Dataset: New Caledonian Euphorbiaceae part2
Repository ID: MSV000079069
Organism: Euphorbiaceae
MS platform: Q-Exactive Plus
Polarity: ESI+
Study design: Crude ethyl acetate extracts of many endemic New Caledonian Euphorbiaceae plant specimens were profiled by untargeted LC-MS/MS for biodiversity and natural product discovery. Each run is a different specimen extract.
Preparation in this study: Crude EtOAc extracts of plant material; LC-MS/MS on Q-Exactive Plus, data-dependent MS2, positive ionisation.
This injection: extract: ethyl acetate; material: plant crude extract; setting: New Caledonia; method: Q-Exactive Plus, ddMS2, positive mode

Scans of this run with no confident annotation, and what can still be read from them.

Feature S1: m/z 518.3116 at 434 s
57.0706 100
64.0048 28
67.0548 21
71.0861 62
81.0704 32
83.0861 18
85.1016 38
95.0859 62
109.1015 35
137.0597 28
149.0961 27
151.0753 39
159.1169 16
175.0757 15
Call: Low-mass fragments fit 159.1169 C12H15+, 149.0961 C10H13O+, 109.1015 C8H13+, 95.0859 C7H11+, 85.1016 C6H13+, 83.0861 C6H11+, 81.0704 C6H9+, 71.0861 C5H11+, 67.0548 C5H7+, 57.0706 C4H9+. No confident formula. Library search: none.

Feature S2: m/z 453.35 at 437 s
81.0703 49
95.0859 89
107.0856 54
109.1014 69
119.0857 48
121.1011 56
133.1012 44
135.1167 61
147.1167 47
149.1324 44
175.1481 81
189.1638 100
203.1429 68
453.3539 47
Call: Low-mass fragments fit 149.1324 C11H17+, 147.1167 C11H15+, 135.1167 C10H15+, 133.1012 C10H13+, 119.0857 C9H11+, 109.1014 C8H13+, 107.0856 C8H11+, 95.0859 C7H11+, 81.0703 C6H9+. No confident formula. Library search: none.

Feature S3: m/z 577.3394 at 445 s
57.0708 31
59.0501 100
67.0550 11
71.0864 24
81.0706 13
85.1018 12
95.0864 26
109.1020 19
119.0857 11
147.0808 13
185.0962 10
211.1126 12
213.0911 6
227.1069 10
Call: Low-mass fragments fit 119.0857 C9H11+, 85.1018 C6H13+, 81.0706 C6H9+. No confident formula. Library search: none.

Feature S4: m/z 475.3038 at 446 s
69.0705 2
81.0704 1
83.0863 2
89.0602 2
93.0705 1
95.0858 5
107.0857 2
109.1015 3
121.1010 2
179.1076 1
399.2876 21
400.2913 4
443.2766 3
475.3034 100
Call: Low-mass fragments fit 109.1015 C8H13+, 107.0857 C8H11+, 95.0858 C7H11+, 93.0705 C7H9+, 89.0602 C4H9O2+, 83.0863 C6H11+, 81.0704 C6H9+, 69.0705 C5H9+. No confident formula. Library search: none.

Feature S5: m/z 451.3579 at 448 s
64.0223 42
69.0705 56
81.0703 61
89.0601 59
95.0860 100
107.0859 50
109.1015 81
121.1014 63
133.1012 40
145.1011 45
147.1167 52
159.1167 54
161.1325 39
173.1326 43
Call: Low-mass fragments fit 173.1326 C13H17+, 161.1325 C12H17+, 159.1167 C12H15+, 147.1167 C11H15+, 145.1011 C11H13+, 133.1012 C10H13+, 109.1015 C8H13+, 107.0859 C8H11+, 95.0860 C7H11+, 89.0601 C4H9O2+, 81.0703 C6H9+, 69.0705 C5H9+. No confident formula. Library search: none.

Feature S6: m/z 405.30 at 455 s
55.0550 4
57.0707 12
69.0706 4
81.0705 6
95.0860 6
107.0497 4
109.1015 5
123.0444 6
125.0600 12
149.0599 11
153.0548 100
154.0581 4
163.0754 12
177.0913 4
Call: Low-mass fragments fit 153.0548 C8H9O3+, 125.0600 C7H9O2+, 123.0444 C7H7O2+, 109.1015 C8H13+, 95.0860 C7H11+, 81.0705 C6H9+. No confident formula. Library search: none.

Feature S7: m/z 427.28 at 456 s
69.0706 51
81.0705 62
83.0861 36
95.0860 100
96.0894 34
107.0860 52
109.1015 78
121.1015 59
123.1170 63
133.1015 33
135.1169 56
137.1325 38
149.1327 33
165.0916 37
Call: Low-mass fragments fit 165.0916 C10H13O2+, 149.1327 C11H17+, 137.1325 C10H17+, 135.1169 C10H15+, 133.1015 C10H13+, 123.1170 C9H15+, 109.1015 C8H13+, 107.0860 C8H11+, 95.0860 C7H11+, 83.0861 C6H11+, 81.0705 C6H9+, 69.0706 C5H9+. No confident formula. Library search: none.

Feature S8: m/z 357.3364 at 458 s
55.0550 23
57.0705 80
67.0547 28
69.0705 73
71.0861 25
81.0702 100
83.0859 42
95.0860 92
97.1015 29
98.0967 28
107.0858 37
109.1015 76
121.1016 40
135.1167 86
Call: Low-mass fragments fit 135.1167 C10H15+, 109.1015 C8H13+, 107.0858 C8H11+, 98.0967 C6H12N+, 97.1015 C7H13+, 95.0860 C7H11+, 83.0859 C6H11+, 81.0702 C6H9+, 71.0861 C5H11+, 69.0705 C5H9+, 67.0547 C5H7+, 57.0705 C4H9+, 55.0550 C4H7+. No confident formula. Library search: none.

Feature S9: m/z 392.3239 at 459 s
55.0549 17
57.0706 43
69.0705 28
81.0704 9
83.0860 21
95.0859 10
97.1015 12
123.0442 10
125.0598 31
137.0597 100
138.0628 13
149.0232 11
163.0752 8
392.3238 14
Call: C25H43O3+; most likely C25H42O3 as [M+H]+. No structure assigned. What was isolated is the M+1 isotope of that ion.

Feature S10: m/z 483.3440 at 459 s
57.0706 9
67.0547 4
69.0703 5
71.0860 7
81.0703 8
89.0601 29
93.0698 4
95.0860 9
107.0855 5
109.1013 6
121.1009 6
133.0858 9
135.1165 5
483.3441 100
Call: Low-mass fragments fit 135.1165 C10H15+, 133.0858 C6H13O3+, 109.1013 C8H13+, 107.0855 C8H11+, 95.0860 C7H11+, 93.0698 C7H9+, 89.0601 C4H9O2+, 81.0703 C6H9+, 71.0860 C5H11+, 69.0703 C5H9+, 67.0547 C5H7+, 57.0706 C4H9+. No confident formula. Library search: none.

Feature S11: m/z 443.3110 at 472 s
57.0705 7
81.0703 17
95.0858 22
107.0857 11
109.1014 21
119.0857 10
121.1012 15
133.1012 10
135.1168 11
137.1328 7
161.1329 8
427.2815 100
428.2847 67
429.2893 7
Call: Low-mass fragments fit 161.1329 C12H17+, 137.1328 C10H17+, 135.1168 C10H15+, 133.1012 C10H13+, 119.0857 C9H11+, 109.1014 C8H13+, 107.0857 C8H11+, 95.0858 C7H11+, 81.0703 C6H9+, 57.0705 C4H9+. No confident formula. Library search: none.

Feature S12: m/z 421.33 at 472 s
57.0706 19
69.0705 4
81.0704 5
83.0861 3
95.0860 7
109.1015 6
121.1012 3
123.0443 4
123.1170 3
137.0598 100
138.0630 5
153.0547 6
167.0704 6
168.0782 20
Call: Low-mass fragments fit 153.0547 C8H9O3+, 109.1015 C8H13+, 95.0860 C7H11+, 81.0704 C6H9+. No confident formula. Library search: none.

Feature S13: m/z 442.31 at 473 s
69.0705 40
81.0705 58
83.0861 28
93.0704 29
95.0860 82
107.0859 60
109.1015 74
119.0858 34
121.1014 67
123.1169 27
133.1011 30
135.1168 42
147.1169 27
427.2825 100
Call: Low-mass fragments fit 147.1169 C11H15+, 135.1168 C10H15+, 133.1011 C10H13+, 123.1169 C9H15+, 119.0858 C9H11+, 109.1015 C8H13+, 107.0859 C8H11+, 95.0860 C7H11+, 93.0704 C7H9+, 83.0861 C6H11+, 81.0705 C6H9+, 69.0705 C5H9+. No confident formula. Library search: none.

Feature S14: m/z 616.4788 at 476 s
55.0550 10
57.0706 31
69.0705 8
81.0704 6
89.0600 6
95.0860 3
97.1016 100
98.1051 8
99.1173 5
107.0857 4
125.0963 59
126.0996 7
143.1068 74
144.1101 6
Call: Low-mass fragments fit 143.1068 C8H15O2+, 125.0963 C8H13O+, 99.1173 C7H15+, 97.1016 C7H13+, 89.0600 C4H9O2+, 81.0704 C6H9+, 69.0705 C5H9+. No confident formula. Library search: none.

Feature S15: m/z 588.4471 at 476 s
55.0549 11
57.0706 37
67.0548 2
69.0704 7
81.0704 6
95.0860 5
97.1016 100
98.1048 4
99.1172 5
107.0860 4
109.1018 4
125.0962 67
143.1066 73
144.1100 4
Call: Low-mass fragments fit 143.1066 C8H15O2+, 125.0962 C8H13O+, 97.1016 C7H13+, 81.0704 C6H9+, 69.0704 C5H9+, 57.0706 C4H9+, 55.0549 C4H7+. No confident formula. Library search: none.

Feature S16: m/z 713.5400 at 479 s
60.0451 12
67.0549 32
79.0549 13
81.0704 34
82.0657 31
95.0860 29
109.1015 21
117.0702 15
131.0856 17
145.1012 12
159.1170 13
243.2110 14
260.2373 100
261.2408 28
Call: A weak lead: HexCer 34:3;O3, C40H73NO9, [M+H]+. What was isolated is the M+1 isotope of that ion.

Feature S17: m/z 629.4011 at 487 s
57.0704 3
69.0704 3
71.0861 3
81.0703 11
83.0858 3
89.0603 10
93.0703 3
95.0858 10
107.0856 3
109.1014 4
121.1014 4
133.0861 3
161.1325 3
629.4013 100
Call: Low-mass fragments fit 161.1325 C12H17+, 133.0861 C6H13O3+, 109.1014 C8H13+, 107.0856 C8H11+, 95.0858 C7H11+, 93.0703 C7H9+, 89.0603 C4H9O2+, 83.0858 C6H11+, 81.0703 C6H9+, 71.0861 C5H11+, 69.0704 C5H9+, 57.0704 C4H9+. No confident formula. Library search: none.

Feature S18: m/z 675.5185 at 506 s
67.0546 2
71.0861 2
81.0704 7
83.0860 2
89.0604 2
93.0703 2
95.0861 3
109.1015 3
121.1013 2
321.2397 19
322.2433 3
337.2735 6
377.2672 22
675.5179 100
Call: Low-mass fragments fit 109.1015 C8H13+, 95.0861 C7H11+, 93.0703 C7H9+, 89.0604 C4H9O2+, 83.0860 C6H11+, 81.0704 C6H9+, 71.0861 C5H11+, 67.0546 C5H7+. No confident formula. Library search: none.

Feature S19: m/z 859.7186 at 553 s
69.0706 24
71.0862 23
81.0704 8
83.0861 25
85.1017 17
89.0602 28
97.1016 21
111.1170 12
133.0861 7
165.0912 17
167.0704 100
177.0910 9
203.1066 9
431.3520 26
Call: Low-mass fragments fit 133.0861 C6H13O3+, 111.1170 C8H15+, 97.1016 C7H13+, 89.0602 C4H9O2+, 85.1017 C6H13+, 83.0861 C6H11+, 81.0704 C6H9+, 71.0862 C5H11+, 69.0706 C5H9+. No confident formula. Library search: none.

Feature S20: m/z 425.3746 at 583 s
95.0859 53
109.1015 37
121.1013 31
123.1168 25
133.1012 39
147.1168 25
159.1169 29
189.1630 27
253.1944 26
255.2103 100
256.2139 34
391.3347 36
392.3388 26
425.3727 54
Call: Low-mass fragments fit 159.1169 C12H15+, 147.1168 C11H15+, 133.1012 C10H13+, 123.1168 C9H15+, 109.1015 C8H13+, 95.0859 C7H11+. No confident formula. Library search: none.

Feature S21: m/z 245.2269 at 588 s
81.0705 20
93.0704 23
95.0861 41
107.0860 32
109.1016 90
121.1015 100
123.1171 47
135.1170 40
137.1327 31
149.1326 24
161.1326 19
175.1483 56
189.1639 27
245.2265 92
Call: Low-mass fragments fit 161.1326 C12H17+, 149.1326 C11H17+, 137.1327 C10H17+, 135.1170 C10H15+, 123.1171 C9H15+, 109.1016 C8H13+, 107.0860 C8H11+, 95.0861 C7H11+, 93.0704 C7H9+, 81.0705 C6H9+. No confident formula. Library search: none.

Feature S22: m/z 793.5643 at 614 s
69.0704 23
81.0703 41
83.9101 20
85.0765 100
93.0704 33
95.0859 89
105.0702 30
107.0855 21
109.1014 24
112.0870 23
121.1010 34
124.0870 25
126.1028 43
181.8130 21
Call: Low-mass fragments fit 126.1028 C6H12N3+, 124.0870 C6H10N3+, 112.0870 C5H10N3+, 109.1014 C8H13+, 107.0855 C8H11+, 105.0702 C8H9+, 95.0859 C7H11+, 93.0704 C7H9+, 85.0765 C4H9N2+, 81.0703 C6H9+, 69.0704 C5H9+. No confident formula. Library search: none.

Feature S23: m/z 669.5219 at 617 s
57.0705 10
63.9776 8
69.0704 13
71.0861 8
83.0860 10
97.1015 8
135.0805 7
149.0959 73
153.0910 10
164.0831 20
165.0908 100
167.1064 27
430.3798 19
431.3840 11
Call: Low-mass fragments fit 135.0805 C9H11O+, 97.1015 C7H13+, 83.0860 C6H11+, 71.0861 C5H11+, 69.0704 C5H9+, 57.0705 C4H9+. No confident formula. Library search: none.

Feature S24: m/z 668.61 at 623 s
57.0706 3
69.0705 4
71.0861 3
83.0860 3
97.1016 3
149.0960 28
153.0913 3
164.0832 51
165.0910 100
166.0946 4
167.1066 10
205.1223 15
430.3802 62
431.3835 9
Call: Low-mass fragments fit 149.0960 C10H13O+. No confident formula. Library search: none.

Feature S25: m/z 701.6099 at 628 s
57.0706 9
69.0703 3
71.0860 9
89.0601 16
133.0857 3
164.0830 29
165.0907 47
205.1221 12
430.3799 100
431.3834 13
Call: Low-mass fragments fit 89.0601 C4H9O2+, 71.0860 C5H11+, 57.0706 C4H9+. No confident formula. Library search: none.

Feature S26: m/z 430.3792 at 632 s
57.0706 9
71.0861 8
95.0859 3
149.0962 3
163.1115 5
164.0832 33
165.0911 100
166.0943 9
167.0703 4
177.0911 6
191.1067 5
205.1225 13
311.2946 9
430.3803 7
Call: Low-mass fragments fit 71.0861 C5H11+, 57.0706 C4H9+. No confident formula. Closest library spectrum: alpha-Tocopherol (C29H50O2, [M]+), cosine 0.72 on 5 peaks; too weak to name it.

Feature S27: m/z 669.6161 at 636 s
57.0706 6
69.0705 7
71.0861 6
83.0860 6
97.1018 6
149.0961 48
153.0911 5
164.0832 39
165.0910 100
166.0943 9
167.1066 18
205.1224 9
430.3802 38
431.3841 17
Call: Low-mass fragments fit 149.0961 C10H13O+, 97.1018 C7H13+, 83.0860 C6H11+, 71.0861 C5H11+, 69.0705 C5H9+. No confident formula. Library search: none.

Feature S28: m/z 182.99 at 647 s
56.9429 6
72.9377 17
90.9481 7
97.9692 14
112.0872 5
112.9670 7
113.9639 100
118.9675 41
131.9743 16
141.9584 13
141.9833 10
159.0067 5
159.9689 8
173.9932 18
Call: Reads as inorganic or metal-containing ion.
